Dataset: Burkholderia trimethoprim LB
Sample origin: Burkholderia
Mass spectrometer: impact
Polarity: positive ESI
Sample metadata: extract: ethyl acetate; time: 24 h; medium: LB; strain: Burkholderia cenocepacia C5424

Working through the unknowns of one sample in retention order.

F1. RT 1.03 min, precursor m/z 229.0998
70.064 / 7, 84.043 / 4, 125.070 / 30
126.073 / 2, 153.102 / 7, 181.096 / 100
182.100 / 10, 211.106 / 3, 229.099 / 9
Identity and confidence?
[M+H]+ of C10H16N2O2S; a weak lead is cyclo(methionylpropyl), CSCCC1NC(=O)C2CCCN2C1=O or something close to it. Estimated probability 0.60.
Assigned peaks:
70.064 = C4H8N+ (C6H9NO2S lost)
125.070 = C6H9N2O+ (C4H8OS lost)
153.102 = C8H13N2O+ (C2H4OS lost)
181.096 = C9H13N2O2+ (CH4S lost)
229.099 = precursor
Chance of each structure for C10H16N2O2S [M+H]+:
cyclo(methionylpropyl), CSCCC1NC(=O)C2CCCN2C1=O, p=0.60
other, p=0.40

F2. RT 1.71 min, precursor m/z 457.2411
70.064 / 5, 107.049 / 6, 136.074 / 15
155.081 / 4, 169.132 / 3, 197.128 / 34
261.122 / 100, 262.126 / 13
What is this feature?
[M+H]+ of C24H32N4O5; a weak lead is Mabetailiamide, CC(C)C1NC(=O)C2CCCN2C(=O)C(Cc2ccc(O)cc2)NC(=O)C2CCCN2C1=O or something close to it. Class: Carboxylic acids and derivatives. Estimated probability 0.60.
Assigned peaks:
70.064 = C4H8N+
107.049 = C7H7O+
136.074 = C8H10NO+
155.081 = C7H11N2O2+
197.128 = C10H17N2O2+
261.122 = C14H17N2O3+ (C10H16N2O2 lost)
Chance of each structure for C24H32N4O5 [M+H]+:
Mabetailiamide, CC(C)C1NC(=O)C2CCCN2C(=O)C(Cc2ccc(O)cc2)NC(=O)C2CCCN2C1=O, p=0.60
other, p=0.40

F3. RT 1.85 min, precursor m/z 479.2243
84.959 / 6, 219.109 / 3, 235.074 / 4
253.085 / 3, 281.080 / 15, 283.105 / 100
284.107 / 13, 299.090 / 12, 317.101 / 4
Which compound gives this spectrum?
[M+Na]+ of C24H32N4O5; a weak lead is Mabetailiamide, CC(C)C1NC(=O)C2CCCN2C(=O)C(Cc2ccc(O)cc2)NC(=O)C2CCCN2C1=O or something close to it. Class: Carboxylic acids and derivatives. Another ion of the same compound would help confirm this. Estimated probability 0.50.
Assigned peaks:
281.080 = C17H13O4+ (C7H19N4NaO lost)

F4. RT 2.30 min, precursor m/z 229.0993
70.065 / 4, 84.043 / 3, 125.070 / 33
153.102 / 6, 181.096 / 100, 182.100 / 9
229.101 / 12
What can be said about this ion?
[M+H]+ of C10H16N2O2S; a weak lead is cyclo(methionylpropyl), CSCCC1NC(=O)C2CCCN2C1=O or something close to it. Estimated probability 0.60.
Assigned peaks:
125.070 = C6H9N2O+ (C4H8OS lost)
153.102 = C8H13N2O+ (C2H4OS lost)
181.096 = C9H13N2O2+ (CH4S lost)
229.101 = precursor
Chance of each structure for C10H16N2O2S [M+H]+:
cyclo(methionylpropyl), CSCCC1NC(=O)C2CCCN2C1=O, p=0.60
other, p=0.40

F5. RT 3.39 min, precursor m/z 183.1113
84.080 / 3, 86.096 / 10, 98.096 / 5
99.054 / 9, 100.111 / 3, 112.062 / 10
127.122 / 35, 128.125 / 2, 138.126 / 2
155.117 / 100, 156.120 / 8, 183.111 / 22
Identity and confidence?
Likely formula C9H14N2O2 ([M+H]+, ion C9H15N2O2+). Estimated probability 0.78.
Assigned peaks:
86.096 = C5H12N+ (C4H3NO2 lost)
98.096 = C6H12N+ (C3H3NO2 lost)
99.054 = C4H7N2O+ (C5H8O lost)
127.122 = C7H15N2+ (C2O2 lost)
155.117 = C8H15N2O+ (CO lost)
183.111 = precursor
Chance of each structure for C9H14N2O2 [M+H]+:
Cyclo(dehydroala-Leu), C=C1NC(=O)C(CC(C)C)NC1=O, p=0.25
Brevibactin B, CC=C1NC(=O)C(C(C)C)NC1=O, p=0.04
other, p=0.71

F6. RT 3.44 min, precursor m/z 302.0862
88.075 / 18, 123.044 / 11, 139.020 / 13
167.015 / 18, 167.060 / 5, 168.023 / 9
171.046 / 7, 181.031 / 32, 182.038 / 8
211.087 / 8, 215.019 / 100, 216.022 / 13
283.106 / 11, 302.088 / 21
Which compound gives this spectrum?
Likely formula C13H19NO3S2 ([M+H]+, ion C13H20NO3S2+). Estimated probability 0.73.
Assigned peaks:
88.075 = C4H10NO+
123.044 = C7H7O2+ (C6H13NOS2 lost)
139.020 = C7H7OS+ (C6H13NO2S lost)
167.015 = C8H7O2S+ (C5H13NOS lost)
171.046 = C8H11O2S+ (C5H9NOS lost)
181.031 = C9H9O2S+ (C4H11NOS lost)
215.019 = C9H11O2S2+ (C4H9NO lost)
302.088 = precursor

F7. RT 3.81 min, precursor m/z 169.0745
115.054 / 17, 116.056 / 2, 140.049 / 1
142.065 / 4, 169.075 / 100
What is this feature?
Tentatively Norharman, c1ccc2c(c1)[nH]c1cnccc12 (C11H8N2, [M+H]+). Class: Indoles and derivatives. Estimated probability 0.54.
Assigned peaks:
115.054 = C9H7+ (C2H2N2 lost)
140.049 = C10H6N+ (CH3N lost)
142.065 = C10H8N+ (HCN lost)
169.075 = precursor
Chance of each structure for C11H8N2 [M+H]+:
Norharman, c1ccc2c(c1)[nH]c1cnccc12, p=0.54
5-Carboline, c1ccc2c(c1)[nH]c1ccncc12, p=0.04
other, p=0.42

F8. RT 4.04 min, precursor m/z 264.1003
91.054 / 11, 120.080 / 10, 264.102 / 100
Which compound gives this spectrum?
Ion formula C17H14NO2+; adduct and structure open. This scan alone may not settle the call. Estimated probability 0.95.
Assigned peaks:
91.054 = C7H7+ (C10H7NO2 lost)
264.102 = precursor

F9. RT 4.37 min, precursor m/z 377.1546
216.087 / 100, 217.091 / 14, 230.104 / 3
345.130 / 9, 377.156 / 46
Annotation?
Likely formula C16H20N6O5 ([M+H]+, ion C16H21N6O5+). Estimated probability 0.75.
Assigned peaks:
345.130 = C15H17N6O4+ (CH4O lost)
377.156 = precursor
Chance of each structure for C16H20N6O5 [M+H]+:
COC(=O)NC(CCc1c(C)nc2n(C)c3nc[nH]c3c(=O)n12)C(=O)OC, p=0.48
other, p=0.52

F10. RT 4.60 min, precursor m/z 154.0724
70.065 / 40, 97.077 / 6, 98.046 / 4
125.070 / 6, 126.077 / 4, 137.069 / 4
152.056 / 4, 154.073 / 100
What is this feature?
Losses from the precursor: CO to 126.077. No confident formula. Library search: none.

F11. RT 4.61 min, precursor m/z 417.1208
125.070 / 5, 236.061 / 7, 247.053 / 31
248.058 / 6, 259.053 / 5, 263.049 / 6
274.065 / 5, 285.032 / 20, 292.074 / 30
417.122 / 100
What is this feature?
Tentative formulas, best first: C19H21N4O5S+, score 0.31. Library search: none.

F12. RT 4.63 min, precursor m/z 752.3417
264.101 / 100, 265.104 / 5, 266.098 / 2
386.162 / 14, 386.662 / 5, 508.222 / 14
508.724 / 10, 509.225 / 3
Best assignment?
Tentative composition C35H51N7NaO8S+. Another ion of the same compound would help confirm this. Estimated probability 0.65.

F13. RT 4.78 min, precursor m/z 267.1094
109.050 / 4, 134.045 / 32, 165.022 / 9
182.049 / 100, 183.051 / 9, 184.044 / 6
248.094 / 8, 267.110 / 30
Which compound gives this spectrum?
Tentatively CSc1nc(NCC=C(C)CO)c2[nH]cnc2n1 (C11H15N5OS, [M+H]+). Class: Imidazopyrimidines. The selected precursor is its M+1 isotope peak. Estimated probability 0.66.

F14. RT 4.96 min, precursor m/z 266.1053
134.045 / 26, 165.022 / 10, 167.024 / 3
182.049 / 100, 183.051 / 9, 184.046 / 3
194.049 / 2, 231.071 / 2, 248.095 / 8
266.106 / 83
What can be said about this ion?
Likely CSc1nc(NCC=C(C)CO)c2[nH]cnc2n1 (C11H15N5OS, [M+H]+). Class: Imidazopyrimidines. Estimated probability 0.73.
Assigned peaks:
134.045 = C5H4N5+ (C6H12OS lost)
165.022 = C6H5N4S+ (*c1nc(SC)nc2nc[nH]c12)
182.049 = C6H8N5S+ (*Nc1nc(SC)nc2nc[nH]c12)
248.095 = C11H14N5S+ (H2O lost)
266.106 = precursor
Chance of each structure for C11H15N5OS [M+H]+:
CSc1nc(NCC=C(C)CO)c2[nH]cnc2n1, p=0.73
other, p=0.27

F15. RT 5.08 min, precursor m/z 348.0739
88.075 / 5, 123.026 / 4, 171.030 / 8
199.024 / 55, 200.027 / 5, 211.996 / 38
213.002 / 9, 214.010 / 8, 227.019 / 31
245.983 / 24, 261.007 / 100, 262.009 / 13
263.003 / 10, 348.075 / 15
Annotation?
Tentative composition C14H22NO3S3+. Estimated probability 0.87.
Assigned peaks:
88.075 = C4H10NO+
123.026 = C7H7S+
171.030 = C8H11S2+ (C6H11NO3S lost)
199.024 = C9H11OS2+ (C5H11NO2S lost)
227.019 = C10H11O2S2+ (C4H11NOS lost)
261.007 = C10H13O2S3+ (C4H9NO lost)
348.075 = precursor

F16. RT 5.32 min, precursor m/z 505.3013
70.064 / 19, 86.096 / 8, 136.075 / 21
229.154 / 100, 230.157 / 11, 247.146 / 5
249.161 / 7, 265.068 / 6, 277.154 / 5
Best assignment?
[M+H]+ of C26H40N4O6; a weak lead is CCC(C)C(NC(=O)C1CCCN1C(=O)C(NC(=O)C(N)Cc1ccc(O)cc1)C(C)CC)C(=O)O or something close to it. Estimated probability 0.53.
Assigned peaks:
70.064 = C4H8N+
86.096 = C5H12N+
136.075 = C8H10NO+
229.154 = C11H21N2O3+
247.146 = C19H19+
249.161 = C19H21+
277.154 = C15H21N2O3+

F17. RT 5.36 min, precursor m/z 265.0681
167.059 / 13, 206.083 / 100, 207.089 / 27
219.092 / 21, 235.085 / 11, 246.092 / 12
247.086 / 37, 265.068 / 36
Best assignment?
Ion formula C12H10N4NaO2+; adduct and structure open. Another ion of the same compound would help confirm this.

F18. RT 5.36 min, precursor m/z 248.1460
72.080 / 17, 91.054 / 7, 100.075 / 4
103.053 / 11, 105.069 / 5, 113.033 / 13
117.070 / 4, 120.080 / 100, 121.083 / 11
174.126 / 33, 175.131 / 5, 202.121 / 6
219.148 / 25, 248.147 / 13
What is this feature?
Tentative composition C14H19N2O2+. The selected precursor is its M+1 isotope peak. Estimated probability 0.62.

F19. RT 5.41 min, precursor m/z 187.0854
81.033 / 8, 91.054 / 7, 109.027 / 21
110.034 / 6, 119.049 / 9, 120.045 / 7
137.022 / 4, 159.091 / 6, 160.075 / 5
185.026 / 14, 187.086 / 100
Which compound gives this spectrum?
Ion formula C11H11N2O+; adduct and structure open. This scan alone may not settle the call.

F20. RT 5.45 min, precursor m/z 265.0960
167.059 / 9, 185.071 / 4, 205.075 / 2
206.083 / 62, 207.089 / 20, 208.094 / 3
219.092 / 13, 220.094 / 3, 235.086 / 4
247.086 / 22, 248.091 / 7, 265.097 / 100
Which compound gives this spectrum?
Likely Perlolyrine, OCc1ccc(-c2nccc3c2[nH]c2ccccc23)o1 (C16H12N2O2, [M+H]+). Estimated probability 0.74.
Assigned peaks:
167.059 = C11H7N2+ (*c1nccc2c1[nH]c1ccccc12)
185.071 = C11H9N2O+ (C5H4O lost)
219.092 = C15H11N2+ (CH2O2 lost)
235.086 = C15H11N2O+ (CH2O lost)
247.086 = C16H11N2O+ (H2O lost)
265.097 = precursor
Chance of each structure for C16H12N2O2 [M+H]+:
Perlolyrine, OCc1ccc(-c2nccc3c2[nH]c2ccccc23)o1, p=0.74
other, p=0.26

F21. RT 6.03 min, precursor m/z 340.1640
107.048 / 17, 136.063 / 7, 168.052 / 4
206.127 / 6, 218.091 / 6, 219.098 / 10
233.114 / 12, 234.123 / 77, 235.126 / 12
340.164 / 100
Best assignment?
Likely formula C19H21N3O3 ([M+H]+, ion C19H22N3O3+). Estimated probability 0.82.
Assigned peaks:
107.048 = C7H7O+
206.127 = C11H16N3O+ (C8H6O2 lost)
218.091 = C11H12N3O2+ (C8H10O lost)
234.123 = C12H16N3O2+ (C7H6O lost)
340.164 = precursor

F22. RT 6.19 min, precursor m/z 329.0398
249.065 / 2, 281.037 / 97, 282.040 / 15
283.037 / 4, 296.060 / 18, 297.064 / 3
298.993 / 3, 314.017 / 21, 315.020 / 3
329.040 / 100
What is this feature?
Tentative composition C16H13N2O2S2+. Estimated probability 0.53.
Assigned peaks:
281.037 = C15H9N2O2S+ (CH4S lost)
283.037 = C15H11N2S2+ (CH2O2 lost)
329.040 = precursor

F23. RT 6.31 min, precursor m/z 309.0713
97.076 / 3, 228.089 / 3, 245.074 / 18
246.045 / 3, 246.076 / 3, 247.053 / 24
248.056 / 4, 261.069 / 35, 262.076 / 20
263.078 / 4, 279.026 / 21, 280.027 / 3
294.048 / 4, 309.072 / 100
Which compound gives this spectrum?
Losses from the precursor: CH4S to 261.069. Small ions: 97.076 C5H9N2+. Tentative formulas, best first: C14H17N2O2S2+, score 0.45; C13H13N2O7+, score 0.20. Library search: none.

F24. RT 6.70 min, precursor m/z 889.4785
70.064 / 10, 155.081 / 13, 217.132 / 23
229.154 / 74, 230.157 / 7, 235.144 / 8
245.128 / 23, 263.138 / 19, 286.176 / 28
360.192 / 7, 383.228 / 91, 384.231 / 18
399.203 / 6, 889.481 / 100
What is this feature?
[M+H]+ of C46H64N8O10; a weak lead is CCC(C)C(NC(=O)C1CCCN1C(=O)CNC(=O)C1CCCN1C(=O)C(Cc1ccccc1)NC(=O)C1CCCN1C(=O)C(Cc1ccc(O)cc1)NC(=O)C(N)C(C)C)C(=O)O or something close to it. Class: Carboxylic acids and derivatives. Estimated probability 0.51.
Assigned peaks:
70.064 = C4H8N+
155.081 = C7H11N2O2+
217.132 = C13H17N2O+
229.154 = C11H21N2O3+
235.144 = C13H19N2O2+
263.138 = C14H19N2O3+
889.481 = precursor
Chance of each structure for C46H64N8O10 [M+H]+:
CCC(C)C(NC(=O)C1CCCN1C(=O)CNC(=O)C1CCCN1C(=O)C(Cc1ccccc1)NC(=O)C1CCCN1C(=O)C(Cc1ccc(O)cc1)NC(=O)C(N)C(C)C)C(=O)O, p=0.37
CCC(C)C(NC(=O)C1CCCN1C(=O)CNC(=O)C1CCCN1C(=O)C(Cc1ccccc1)NC(=O)C1CCCN1C(=O)C(NC(=O)C(N)Cc1ccc(O)cc1)C(C)C)C(=O)O (in silico), p=0.03
other, p=0.60

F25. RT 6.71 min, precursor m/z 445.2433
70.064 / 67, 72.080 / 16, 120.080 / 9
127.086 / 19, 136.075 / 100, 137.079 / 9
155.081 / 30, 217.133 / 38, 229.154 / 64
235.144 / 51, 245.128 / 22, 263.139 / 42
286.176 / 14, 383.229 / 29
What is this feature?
Small ions: 120.080 C8H10N+, 72.080 C4H10N+, 70.064 C4H8N+. Tentative formulas, best first: C23H33N4O5+, score 0.13. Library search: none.

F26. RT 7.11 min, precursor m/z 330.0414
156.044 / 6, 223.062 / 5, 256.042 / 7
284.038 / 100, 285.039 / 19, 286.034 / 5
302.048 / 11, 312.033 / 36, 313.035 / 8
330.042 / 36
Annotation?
Losses from the precursor: H2O to 312.033, CO to 302.048, CH2O2 to 284.038. Tentative formulas, best first: C16H10ClFN3O2+, score 0.57. Top candidate: [M+H]+ of C16H9ClFN3O2. If C16H10ClFN3O2+: main product ions: 312.033 C16H8ClFN3O+, 302.048 C15H10ClFN3O+, 286.034 C14H9ClN3O2+, 284.038 C15H8ClFN3+. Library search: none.

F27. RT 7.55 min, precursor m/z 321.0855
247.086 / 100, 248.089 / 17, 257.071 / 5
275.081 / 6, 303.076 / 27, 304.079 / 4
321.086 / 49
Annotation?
Likely formula C18H12N2O4 ([M+H]+, ion C18H13N2O4+). Estimated probability 0.73.
Assigned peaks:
247.086 = C16H11N2O+ (C2H2O3 lost)
257.071 = C17H9N2O+ (CH2O2 + H2O lost)
275.081 = C17H11N2O2+ (CH2O2 lost)
303.076 = C18H11N2O3+ (H2O lost)
321.086 = precursor

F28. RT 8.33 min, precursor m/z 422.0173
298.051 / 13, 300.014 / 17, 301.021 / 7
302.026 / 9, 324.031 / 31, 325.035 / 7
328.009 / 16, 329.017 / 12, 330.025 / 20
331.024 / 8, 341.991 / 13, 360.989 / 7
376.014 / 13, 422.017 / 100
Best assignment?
Losses from the precursor: CH2O2 to 376.014. Tentative formulas, best first: C18H14ClNO7P+, score 0.13. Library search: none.

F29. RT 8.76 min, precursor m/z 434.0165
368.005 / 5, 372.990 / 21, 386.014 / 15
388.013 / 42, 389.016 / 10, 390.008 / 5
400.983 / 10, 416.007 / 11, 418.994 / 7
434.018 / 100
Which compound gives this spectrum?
Losses from the precursor: H2O to 416.007, CH2O2 to 388.013, CH4S to 386.014. No confident formula. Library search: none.
